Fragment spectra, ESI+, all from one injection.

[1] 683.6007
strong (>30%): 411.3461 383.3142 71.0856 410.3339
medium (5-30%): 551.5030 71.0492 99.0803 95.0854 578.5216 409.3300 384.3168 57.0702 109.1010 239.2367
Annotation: Ion formula probably C41H80NO6+. It comes off at 1379 s. CE 27.5.

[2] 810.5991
strong (>30%): 184.0730
medium (5-30%): 577.5176 [C37H69O4+] 95.0854 [C7H11+] 313.2730 [C19H37O3+] 81.0698 [C6H9+]
weak (<5%): 83.0854 [C6H11+] 97.1011 [C7H13+] 493.4234 [C31H57O4+] 109.1011 [C8H13+]
Annotation: A weak lead: PC 38:4, C46H84NO8P, [M+H]+. The call may need more than this one scan. Confidence 0.56. The spectrum may be mixed. It comes off at 1382 s. CE 27.5.

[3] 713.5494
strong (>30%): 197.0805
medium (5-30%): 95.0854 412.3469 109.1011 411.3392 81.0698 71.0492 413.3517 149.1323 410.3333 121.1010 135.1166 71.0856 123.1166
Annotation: Fragments with one fitting formula: 149.1323 C11H17+, 135.1166 C10H15+, 123.1166 C9H15+, 121.1010 C9H13+, 109.1011 C8H13+, 95.0854 C7H11+, 81.0698 C6H9+, 71.0856 C5H11+, 71.0492 C4H7O+. No confident formula. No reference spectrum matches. The spectrum may be mixed. It comes off at 1382 s. CE 27.5.

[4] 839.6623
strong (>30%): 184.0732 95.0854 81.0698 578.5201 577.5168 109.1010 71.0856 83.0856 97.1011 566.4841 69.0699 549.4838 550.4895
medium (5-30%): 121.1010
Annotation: Fragments with one fitting formula: 121.1010 C9H13+, 109.1010 C8H13+, 97.1011 C7H13+, 95.0854 C7H11+, 83.0856 C6H11+, 81.0698 C6H9+, 71.0856 C5H11+, 69.0699 C5H9+. No confident formula. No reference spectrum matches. It comes off at 1382 s. CE 27.5.

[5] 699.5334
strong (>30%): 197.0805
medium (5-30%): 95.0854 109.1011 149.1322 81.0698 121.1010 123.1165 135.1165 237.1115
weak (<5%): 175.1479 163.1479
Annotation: Formula candidates: C47H71O4+ 0.76. The first would be C47H70O4 as [M+H]+. Assuming C47H71O4+: peaks explained: 237.1115 C13H17O4+, 197.0805 C10H13O4+, 175.1479 C13H19+, 163.1479 C12H19+, 149.1322 C11H17+, 135.1165 C10H15+, 123.1165 C9H15+, 121.1010 C9H13+, 109.1011 C8H13+, 95.0854 C7H11+, 81.0698 C6H9+. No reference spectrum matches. It comes off at 1385 s. CE 27.5.

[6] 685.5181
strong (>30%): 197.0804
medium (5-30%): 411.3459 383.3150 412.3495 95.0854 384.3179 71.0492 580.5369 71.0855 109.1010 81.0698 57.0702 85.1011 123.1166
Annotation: Fragments with one fitting formula: 123.1166 C9H15+, 109.1010 C8H13+, 95.0854 C7H11+, 85.1011 C6H13+, 81.0698 C6H9+, 71.0855 C5H11+, 71.0492 C4H7O+, 57.0702 C4H9+. No confident formula. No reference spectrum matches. It comes off at 1386 s. CE 27.5.

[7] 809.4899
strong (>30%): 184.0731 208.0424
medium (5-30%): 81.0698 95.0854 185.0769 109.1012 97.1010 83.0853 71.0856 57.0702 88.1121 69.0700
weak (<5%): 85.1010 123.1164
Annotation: Fragments with one fitting formula: 109.1012 C8H13+, 97.1010 C7H13+, 95.0854 C7H11+, 88.1121 C5H14N+, 83.0853 C6H11+, 81.0698 C6H9+, 71.0856 C5H11+, 69.0700 C5H9+, 57.0702 C4H9+. No confident formula. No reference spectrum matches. It comes off at 1382 s. CE 27.5.

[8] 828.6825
strong (>30%): 211.0960 [C11H15O4+]
medium (5-30%): 81.0698 [C6H9+] 95.0854 [C7H11+] 109.1010 [C8H13+] 121.1009 [C9H13+] 123.1166 [C9H15+] 149.1322 [C11H17+] 69.0699 [C5H9+]
weak (<5%): 107.0854 [C8H11+] 135.1165 [C10H15+]
Annotation: Ion formula probably C55H90NO4+. Confidence 0.52. It comes off at 1388 s. CE 27.5.

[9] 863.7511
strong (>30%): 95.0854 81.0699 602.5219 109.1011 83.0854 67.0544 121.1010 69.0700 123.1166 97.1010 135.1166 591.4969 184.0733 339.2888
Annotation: Fragments with one fitting formula: 135.1166 C10H15+, 123.1166 C9H15+, 121.1010 C9H13+, 109.1011 C8H13+, 97.1010 C7H13+, 95.0854 C7H11+, 83.0854 C6H11+, 81.0699 C6H9+, 69.0700 C5H9+, 67.0544 C5H7+. No confident formula. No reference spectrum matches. It comes off at 1380 s. CE 27.5.

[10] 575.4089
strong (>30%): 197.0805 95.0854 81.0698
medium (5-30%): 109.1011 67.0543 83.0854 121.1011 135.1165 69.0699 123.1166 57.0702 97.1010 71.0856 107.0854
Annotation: Formula candidates: C38H55O4+ 0.79. Assuming C38H55O4+: fragments: 197.0805 C10H13O4+, 135.1165 C10H15+, 123.1166 C9H15+, 121.1011 C9H13+, 109.1011 C8H13+, 107.0854 C8H11+, 97.1010 C7H13+, 95.0854 C7H11+, 83.0854 C6H11+, 81.0698 C6H9+, 71.0856 C5H11+, 69.0699 C5H9+, 67.0543 C5H7+, 57.0702 C4H9+. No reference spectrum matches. The spectrum may be mixed. It comes off at 1386 s. CE 27.5.

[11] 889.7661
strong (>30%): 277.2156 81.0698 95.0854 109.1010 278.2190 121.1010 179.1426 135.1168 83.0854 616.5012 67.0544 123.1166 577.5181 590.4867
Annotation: Ion formula probably C55H102NO7+. It comes off at 1381 s. CE 27.5.

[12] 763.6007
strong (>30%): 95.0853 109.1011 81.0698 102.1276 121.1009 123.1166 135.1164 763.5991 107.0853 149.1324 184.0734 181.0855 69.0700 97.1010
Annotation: Fragments with one fitting formula: 149.1324 C11H17+, 135.1164 C10H15+, 123.1166 C9H15+, 121.1009 C9H13+, 109.1011 C8H13+, 107.0853 C8H11+, 102.1276 C6H16N+, 97.1010 C7H13+, 95.0853 C7H11+, 81.0698 C6H9+, 69.0700 C5H9+. No confident formula. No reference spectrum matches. It comes off at 1384 s. CE 27.5.

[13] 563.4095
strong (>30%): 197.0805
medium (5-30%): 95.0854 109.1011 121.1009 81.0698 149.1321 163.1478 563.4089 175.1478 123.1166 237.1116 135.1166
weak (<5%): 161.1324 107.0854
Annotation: Fragments with one fitting formula: 163.1478 C12H19+, 149.1321 C11H17+, 135.1166 C10H15+, 123.1166 C9H15+, 121.1009 C9H13+, 109.1011 C8H13+, 95.0854 C7H11+, 81.0698 C6H9+. Formula candidates: C37H55O4+ 0.46. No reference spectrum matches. It comes off at 1388 s. CE 27.5.

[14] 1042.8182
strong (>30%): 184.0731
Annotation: Likely formula C63H112NO8P ([M+H]+, ion C63H113NO8P+). Confidence 0.85. It comes off at 1380 s. CE 27.5.

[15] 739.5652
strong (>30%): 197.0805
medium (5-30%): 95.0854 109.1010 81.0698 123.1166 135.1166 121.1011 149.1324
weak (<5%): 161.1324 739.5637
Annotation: Formula candidates: C50H75O4+ 0.67. The first would be C50H74O4 as [M+H]+. Assuming C50H75O4+: fragment formulas: 197.0805 C10H13O4+, 161.1324 C12H17+, 149.1324 C11H17+, 135.1166 C10H15+, 123.1166 C9H15+, 121.1011 C9H13+, 109.1010 C8H13+, 95.0854 C7H11+, 81.0698 C6H9+. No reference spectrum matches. It comes off at 1385 s. CE 27.5.

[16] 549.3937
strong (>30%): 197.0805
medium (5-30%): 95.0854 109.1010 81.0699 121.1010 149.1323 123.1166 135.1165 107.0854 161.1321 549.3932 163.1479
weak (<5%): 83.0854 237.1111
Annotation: Formula candidates: C36H53O4+ 0.54. Assuming C36H53O4+: peaks explained: 237.1111 C13H17O4+, 197.0805 C10H13O4+, 163.1479 C12H19+, 161.1321 C12H17+, 149.1323 C11H17+, 135.1165 C10H15+, 123.1166 C9H15+, 121.1010 C9H13+, 109.1010 C8H13+, 107.0854 C8H11+, 95.0854 C7H11+, 83.0854 C6H11+, 81.0699 C6H9+. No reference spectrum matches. It comes off at 1387 s. CE 27.5.

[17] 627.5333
strong (>30%): 81.0698 [C6H9+] 95.0854 [C7H11+] 67.0544 [C5H7+] 109.1011 [C8H13+] 627.5349 [C41H71O4+ precursor] 121.1010 [C9H13+] 93.0698 [C7H9+]
medium (5-30%): 123.1167 [C9H15+] 107.0854 [C8H11+] 83.0854 [C6H11+] 69.0699 [C5H9+] 135.1164 [C10H15+] 79.0541 [C6H7+] 97.1010 [C7H13+]
Annotation: Likely formula C41H72O5 ([M+H-H2O]+, ion C41H71O4+). Class: Glycerolipids. Confidence 0.87. It comes off at 1386 s. CE 27.5.

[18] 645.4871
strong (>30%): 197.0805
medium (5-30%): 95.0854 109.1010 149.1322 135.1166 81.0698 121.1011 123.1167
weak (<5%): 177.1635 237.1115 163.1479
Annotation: Fragments with one fitting formula: 149.1322 C11H17+, 135.1166 C10H15+, 123.1167 C9H15+, 121.1011 C9H13+, 109.1010 C8H13+, 95.0854 C7H11+, 81.0698 C6H9+. No confident formula. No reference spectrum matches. It comes off at 1382 s. CE 27.5.

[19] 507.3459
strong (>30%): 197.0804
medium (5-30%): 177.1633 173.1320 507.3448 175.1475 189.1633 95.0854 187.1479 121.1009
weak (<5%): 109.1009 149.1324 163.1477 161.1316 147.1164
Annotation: Formula candidates: C33H47O4+ 0.90; C25H51N2O6S+ 0.10. Assuming C33H47O4+: assigned ions: 197.0804 C10H13O4+, 189.1633 C14H21+, 187.1479 C14H19+, 177.1633 C13H21+, 175.1475 C13H19+, 173.1320 C13H17+, 163.1477 C12H19+, 161.1316 C12H17+, 149.1324 C11H17+, 147.1164 C11H15+, 121.1009 C9H13+, 109.1009 C8H13+, 95.0854 C7H11+. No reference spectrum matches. It comes off at 1385 s. CE 27.5.

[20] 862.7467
strong (>30%): 603.5337 [C39H71O4+] 575.5020 [C37H67O4+] 339.2889 [C21H39O3+] 95.0854 [C7H11+] 81.0698 [C6H9+] 109.1011 [C8H13+] 83.0855 [C6H11+] 97.1011 [C7H13+] 121.1009 [C9H13+] 577.5171 [C37H69O4+] 69.0699 [C5H9+]
medium (5-30%): 123.1166 [C9H15+] 265.2520 [C18H33O+] 67.0543 [C5H7+]
Annotation: Likely formula C53H96O7 ([M+NH4]+, ion C53H100NO7+). Confidence 0.79. It comes off at 1388 s. CE 27.5.

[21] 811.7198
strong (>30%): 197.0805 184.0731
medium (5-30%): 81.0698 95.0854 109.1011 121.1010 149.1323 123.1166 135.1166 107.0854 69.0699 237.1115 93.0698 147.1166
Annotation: Fragments with one fitting formula: 149.1323 C11H17+, 147.1166 C11H15+, 135.1166 C10H15+, 123.1166 C9H15+, 121.1010 C9H13+, 109.1011 C8H13+, 107.0854 C8H11+, 95.0854 C7H11+, 93.0698 C7H9+, 81.0698 C6H9+, 69.0699 C5H9+. No confident formula. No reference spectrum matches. It comes off at 1381 s. CE 27.5.

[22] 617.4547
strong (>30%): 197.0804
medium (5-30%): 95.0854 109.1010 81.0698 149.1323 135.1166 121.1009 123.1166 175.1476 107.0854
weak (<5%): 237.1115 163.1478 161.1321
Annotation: Formula candidates: C41H61O4+ 0.81. The first would be C41H60O4 as [M+H]+. Assuming C41H61O4+: peaks explained: 237.1115 C13H17O4+, 197.0804 C10H13O4+, 175.1476 C13H19+, 163.1478 C12H19+, 161.1321 C12H17+, 149.1323 C11H17+, 135.1166 C10H15+, 123.1166 C9H15+, 121.1009 C9H13+, 109.1010 C8H13+, 107.0854 C8H11+, 95.0854 C7H11+, 81.0698 C6H9+. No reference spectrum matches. It comes off at 1387 s. CE 27.5.

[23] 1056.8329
strong (>30%): 184.0730
weak (<5%): 86.0963 [C5H12N+]
Annotation: Likely formula C64H114NO8P ([M+H]+, ion C64H115NO8P+). Confidence 0.86. It comes off at 1388 s. CE 27.5.

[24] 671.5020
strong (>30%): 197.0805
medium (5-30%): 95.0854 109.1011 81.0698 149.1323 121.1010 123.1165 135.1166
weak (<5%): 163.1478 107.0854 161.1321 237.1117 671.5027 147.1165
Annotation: Fragments with one fitting formula: 149.1323 C11H17+, 135.1166 C10H15+, 123.1165 C9H15+, 121.1010 C9H13+, 109.1011 C8H13+, 95.0854 C7H11+, 81.0698 C6H9+. No confident formula. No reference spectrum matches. It comes off at 1383 s. CE 27.5.

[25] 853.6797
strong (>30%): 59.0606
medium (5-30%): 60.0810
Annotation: Fragments with one fitting formula: 60.0810 C3H10N+, 59.0606 C2H7N2+. No confident formula. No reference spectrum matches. It comes off at 1385 s. CE 27.5.

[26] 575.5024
strong (>30%): 197.0806 [C10H13O4+] 95.0854 [C7H11+] 81.0698 [C6H9+]
medium (5-30%): 109.1011 [C8H13+] 575.5024 [C37H67O4+ precursor] 67.0543 [C5H7+] 83.0854 [C6H11+] 121.1010 [C9H13+] 135.1165 [C10H15+] 69.0699 [C5H9+] 97.1011 [C7H13+] 57.0702 [C4H9+] 123.1167 [C9H15+] 71.0855 [C5H11+]
Annotation: Ion formula probably C37H67O4+. Confidence 0.78. The spectrum may be mixed. It comes off at 1388 s. CE 27.5.

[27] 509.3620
strong (>30%): 197.0805 [C10H13O4+]
medium (5-30%): 149.1322 [C11H17+] 95.0854 [C7H11+] 109.1011 [C8H13+] 121.1011 [C9H13+] 509.3614 [C33H49O4+ precursor] 135.1165 [C10H15+] 177.1634 [C13H21+] 81.0698 [C6H9+]
weak (<5%): 123.1166 [C9H15+] 163.1478 [C12H19+] 237.1116 [C13H17O4+]
Annotation: Ion formula probably C33H49O4+. Confidence 0.59. It comes off at 1383 s. CE 27.5.

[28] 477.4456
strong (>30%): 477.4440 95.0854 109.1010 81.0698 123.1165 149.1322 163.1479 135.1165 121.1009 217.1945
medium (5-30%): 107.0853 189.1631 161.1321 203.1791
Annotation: Formula candidates: C35H57+ 0.63. Assuming C35H57+: main product ions: 217.1945 C16H25+, 203.1791 C15H23+, 189.1631 C14H21+, 163.1479 C12H19+, 161.1321 C12H17+, 149.1322 C11H17+, 135.1165 C10H15+, 123.1165 C9H15+, 121.1009 C9H13+, 109.1010 C8H13+, 107.0853 C8H11+, 95.0854 C7H11+, 81.0698 C6H9+. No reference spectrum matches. It comes off at 1387 s. CE 27.5.

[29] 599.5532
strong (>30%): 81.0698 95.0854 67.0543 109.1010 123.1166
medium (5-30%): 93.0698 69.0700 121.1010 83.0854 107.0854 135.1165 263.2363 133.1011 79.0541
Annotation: Formula candidates: C44H71+ 0.87. Assuming C44H71+: fragments: 135.1165 C10H15+, 133.1011 C10H13+, 123.1166 C9H15+, 121.1010 C9H13+, 109.1010 C8H13+, 107.0854 C8H11+, 95.0854 C7H11+, 93.0698 C7H9+, 83.0854 C6H11+, 81.0698 C6H9+, 79.0541 C6H7+, 69.0700 C5H9+, 67.0543 C5H7+. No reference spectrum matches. The spectrum may be mixed. It comes off at 1387 s. CE 27.5.

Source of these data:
Instrument: Thermo Q Exactive Orbitrap
Study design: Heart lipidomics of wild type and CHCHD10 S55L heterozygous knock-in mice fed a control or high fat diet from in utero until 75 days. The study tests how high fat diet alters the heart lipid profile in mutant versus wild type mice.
This injection: method: positive mode; run type: pooled QC; chromatography: Reversed phase; Imtakt Cadenza CD-C18 (150 x 2.1mm, 3um); genotype: WT; sample source: Heart
Study: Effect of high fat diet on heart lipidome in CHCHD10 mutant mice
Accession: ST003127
